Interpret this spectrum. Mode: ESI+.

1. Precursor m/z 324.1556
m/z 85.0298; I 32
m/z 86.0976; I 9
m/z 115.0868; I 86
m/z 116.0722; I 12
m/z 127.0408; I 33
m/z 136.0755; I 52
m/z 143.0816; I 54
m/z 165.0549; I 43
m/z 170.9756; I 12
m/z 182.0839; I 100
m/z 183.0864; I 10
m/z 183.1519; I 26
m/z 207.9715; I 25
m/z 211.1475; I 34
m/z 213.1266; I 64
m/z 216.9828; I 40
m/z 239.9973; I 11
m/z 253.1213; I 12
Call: C15H22N3O5+; most likely C15H21N3O5 as [M+H]+. No structure assigned. Likely class: Carboxylic acids and derivatives. Eluted at 0.7 min.
Fragment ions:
- 86.0976 C5H12N+
- 115.0868 C5H11N2O+
- 136.0755 C8H10NO+ (loss of C7H12N2O4)
- 143.0816 C6H11N2O2+ (loss of C9H11NO3)
- 165.0549 C9H9O3+ (loss of C6H13N3O2)
- 182.0839 C12H10N2+•
- 213.1266 C13H15N3+•
- 253.1213 C15H15N3O+•
Chance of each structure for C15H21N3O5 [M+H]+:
- Ala-Ala-Tyr, CC(N)C(=O)NC(C)C(=O)NC(Cc1ccc(O)cc1)C(=O)O, p=38%
- none of these, p=62%

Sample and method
Source: Zea mays
Acquired on: Q-Exactive
Run details: method: Q-Exactive LC-MS/MS
Project: 3D-Maize I
